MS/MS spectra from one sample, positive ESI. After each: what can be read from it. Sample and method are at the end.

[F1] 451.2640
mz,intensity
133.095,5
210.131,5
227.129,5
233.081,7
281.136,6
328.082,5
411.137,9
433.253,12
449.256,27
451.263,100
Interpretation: Unassigned. Eluted at 220 s.

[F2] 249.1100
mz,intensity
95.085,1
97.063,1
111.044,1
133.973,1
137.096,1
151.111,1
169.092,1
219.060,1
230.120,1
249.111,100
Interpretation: Tentative composition C12H18NaO4+. A better scan would help confirm this. Eluted at 221 s.

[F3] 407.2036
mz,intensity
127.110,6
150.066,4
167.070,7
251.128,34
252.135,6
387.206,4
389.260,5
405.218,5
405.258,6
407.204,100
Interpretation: Tentative composition C22H31O7+. A better scan would help confirm this. Eluted at 221 s.
Peaks: 407.204 precursor; 251.128 C14H19O4+; 167.070 C9H11O3+

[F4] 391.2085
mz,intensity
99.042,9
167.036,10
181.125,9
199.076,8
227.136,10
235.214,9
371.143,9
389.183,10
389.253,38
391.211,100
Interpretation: Tentative composition C20H32NaO6+. A better scan would help confirm this. Eluted at 222 s.

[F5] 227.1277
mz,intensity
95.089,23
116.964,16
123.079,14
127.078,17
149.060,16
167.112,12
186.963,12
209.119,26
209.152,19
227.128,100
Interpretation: The ion is C12H19O4+. Eluted at 222 s.

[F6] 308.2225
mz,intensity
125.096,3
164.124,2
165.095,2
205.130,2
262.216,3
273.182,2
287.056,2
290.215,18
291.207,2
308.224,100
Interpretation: Likely formula C18H29NO3 ([M+H]+, ion C18H30NO3+). Eluted at 224 s.
Possible structures for C18H29NO3 [M+H]+ (probability): 0.38 O=C(O)CC1(CN2CC3(CCCCC3)CC2=O)CCCCC1; 0.62 something else
Peaks: 308.224 precursor; 290.215 C18H28NO2+ (H2O lost); 262.216 C17H28NO+ (CH2O2 lost); 125.096 C8H13O+

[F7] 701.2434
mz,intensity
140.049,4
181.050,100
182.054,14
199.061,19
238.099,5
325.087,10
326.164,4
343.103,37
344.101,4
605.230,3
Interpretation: Likely formula C35H40O15 ([M+H]+, ion C35H41O15+). Eluted at 224 s.
Possible structures for C35H40O15 [M+H]+ (probability): 0.19 COc1cc(C2OCC3C(c4ccc(OC5OC(COC(=O)c6cc(OC)c(O)c(OC)c6)C(O)C(O)C5O)c(OC)c4)OCC23)ccc1O (in silico); 0.81 something else
Peaks: 343.103 C15H19O9+; 325.087 C22H13O3+; 199.061 C9H11O5+; 181.050 C9H9O4+

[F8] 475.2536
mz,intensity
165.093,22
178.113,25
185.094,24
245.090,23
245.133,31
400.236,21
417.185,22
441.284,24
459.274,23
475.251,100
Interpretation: Tentative composition C21H40NaO10+. Another ion of the same compound would help confirm this. Much of the strong signal is not assigned to this ion. Eluted at 224 s.

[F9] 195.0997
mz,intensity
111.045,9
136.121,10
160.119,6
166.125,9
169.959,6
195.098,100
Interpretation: The ion is C9H16NaO3+. A better scan would help confirm this. Eluted at 225 s.

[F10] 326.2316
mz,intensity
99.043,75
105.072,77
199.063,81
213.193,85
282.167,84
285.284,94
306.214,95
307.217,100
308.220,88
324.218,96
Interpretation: Tentative composition C18H32NO4+. Much of the strong signal is not assigned to this ion. Eluted at 226 s.

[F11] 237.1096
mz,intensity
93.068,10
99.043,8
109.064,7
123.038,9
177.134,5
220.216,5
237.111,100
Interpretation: Tentative composition C11H18NaO4+. Eluted at 227 s.
Possible structures for C11H18O4 [M+Na]+ (probability): 0.06 Citreodiol, COC(=O)C(C)=CC=CC(C)(O)C(C)O; 0.05 C=C(C(=O)OCC(C)C)C(C)OC(C)=O (in silico); 0.89 something else
Peaks: 237.111 precursor; 109.064 C5H10NaO+; 99.043 C3H8NaO2+

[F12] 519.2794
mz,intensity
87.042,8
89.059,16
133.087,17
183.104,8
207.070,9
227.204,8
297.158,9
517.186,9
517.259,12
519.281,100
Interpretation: The ion is C25H43O11+. A better scan would help confirm this. Eluted at 227 s.

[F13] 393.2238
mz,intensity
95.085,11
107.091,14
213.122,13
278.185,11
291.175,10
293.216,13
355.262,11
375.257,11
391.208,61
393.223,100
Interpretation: Tentative composition C20H34NaO6+. A better scan would help confirm this. Eluted at 228 s.

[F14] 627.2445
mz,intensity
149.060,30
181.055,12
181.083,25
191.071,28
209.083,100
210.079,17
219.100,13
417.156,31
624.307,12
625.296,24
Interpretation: Tentative composition C31H40NaO12+. A better scan would help confirm this. Eluted at 228 s.
Peaks: 219.100 C11H16NaO3+; 209.083 C11H13O4+; 191.071 C11H11O3+; 181.083 C8H14NaO3+; 149.060 C9H9O2+

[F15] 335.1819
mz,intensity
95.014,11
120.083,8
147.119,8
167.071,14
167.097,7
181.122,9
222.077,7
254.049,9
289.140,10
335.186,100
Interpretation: Tentative composition C17H28NaO5+. A better scan would help confirm this. Eluted at 228 s.

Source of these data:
Source: Homo sapiens
Mass spectrometer: maXis
Preparation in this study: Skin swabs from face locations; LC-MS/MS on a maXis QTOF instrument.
Time: day 1, 0 hours after first use
Treatment: Colgate facial cleanser
Material: facial skin swab
Project: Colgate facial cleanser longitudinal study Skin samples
Keywords: Facial cleanser, skin, temporal
